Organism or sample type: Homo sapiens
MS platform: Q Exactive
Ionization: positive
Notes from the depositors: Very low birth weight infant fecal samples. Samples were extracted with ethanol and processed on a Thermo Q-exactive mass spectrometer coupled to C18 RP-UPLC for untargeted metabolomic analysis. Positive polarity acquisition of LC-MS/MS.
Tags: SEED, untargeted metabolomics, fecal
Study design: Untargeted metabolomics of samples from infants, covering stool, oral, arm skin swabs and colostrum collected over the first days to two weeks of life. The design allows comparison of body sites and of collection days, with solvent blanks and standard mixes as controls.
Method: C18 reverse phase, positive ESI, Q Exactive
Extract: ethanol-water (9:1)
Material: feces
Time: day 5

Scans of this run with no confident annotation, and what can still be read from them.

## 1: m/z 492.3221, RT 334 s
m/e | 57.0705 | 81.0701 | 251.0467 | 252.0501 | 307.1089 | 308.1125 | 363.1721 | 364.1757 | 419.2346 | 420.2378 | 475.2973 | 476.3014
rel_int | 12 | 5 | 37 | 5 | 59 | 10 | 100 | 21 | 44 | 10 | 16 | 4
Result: Tentatively bis(2,4-ditert-butylphenyl) hydrogen phosphate, CC(C)(C)c1ccc(OP(=O)(O)Oc2ccc(C(C)(C)C)cc2C(C)(C)C)c(C(C)(C)C)c1 (C28H43O4P, [M+NH4]+). (p = 0.64).
Peak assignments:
475.2973: C28H44O4P+ (loss of NH3)
419.2346: C24H36O4P+ (loss of C4H11N)
363.1721: C20H28O4P+
307.1089: C16H20O4P+
251.0467: C12H12O4P+
81.0701: C6H9+
57.0705: C4H9+
Chance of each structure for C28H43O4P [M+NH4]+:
bis(2,4-ditert-butylphenyl) hydrogen phosphate, CC(C)(C)c1ccc(OP(=O)(O)Oc2ccc(C(C)(C)C)cc2C(C)(C)C)c(C(C)(C)C)c1 (0.64)
bis(2,6-ditert-butylphenyl) hydrogen phosphate, CC(C)(C)c1cccc(C(C)(C)C)c1OP(=O)(O)Oc1c(C(C)(C)C)cccc1C(C)(C)C (0.04)
bis(3,5-ditert-butylphenyl) hydrogen phosphate, CC(C)(C)c1cc(OP(=O)(O)Oc2cc(C(C)(C)C)cc(C(C)(C)C)c2)cc(C(C)(C)C)c1 (0.03)
other (0.29)

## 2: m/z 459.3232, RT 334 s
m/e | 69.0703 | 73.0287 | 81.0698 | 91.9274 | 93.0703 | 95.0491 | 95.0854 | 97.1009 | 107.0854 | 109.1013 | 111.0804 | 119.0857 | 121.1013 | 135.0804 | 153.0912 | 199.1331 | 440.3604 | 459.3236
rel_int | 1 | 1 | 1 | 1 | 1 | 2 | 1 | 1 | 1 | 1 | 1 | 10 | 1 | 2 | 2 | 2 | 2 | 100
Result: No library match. Formula candidates: C25H48O5P+ (score 0.15, explains 90%); C32H43O2+ (score 0.10, explains 84%); C27H43N2O4+ (score 0.08, explains 90%). Small ions: 121.1013 C9H13+, 119.0857 C9H11+, 109.1013 C8H13+, 107.0854 C8H11+, 97.1009 C7H13+, 95.0854 C7H11+, 93.0703 C7H9+, 81.0698 C6H9+, 73.0287 C3H5O2+, 69.0703 C5H9+.

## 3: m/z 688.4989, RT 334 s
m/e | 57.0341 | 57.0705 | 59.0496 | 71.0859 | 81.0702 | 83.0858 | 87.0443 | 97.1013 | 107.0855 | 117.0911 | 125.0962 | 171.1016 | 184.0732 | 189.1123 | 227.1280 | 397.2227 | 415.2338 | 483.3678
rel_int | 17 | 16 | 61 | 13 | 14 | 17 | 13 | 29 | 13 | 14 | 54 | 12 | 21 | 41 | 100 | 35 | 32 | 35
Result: Best ion formula, uncertain: C37H70NO10+.
Peak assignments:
483.3678: C28H51O6+
415.2338: C21H35O8+
227.1280: C12H19O4+
189.1123: C9H17O4+
171.1016: C9H15O3+
125.0962: C8H13O+
117.0911: C6H13O2+
107.0855: C8H11+
97.1013: C7H13+
87.0443: C4H7O2+
83.0858: C6H11+
81.0702: C6H9+
71.0859: C5H11+
59.0496: C3H7O+
57.0705: C4H9+
57.0341: C3H5O+
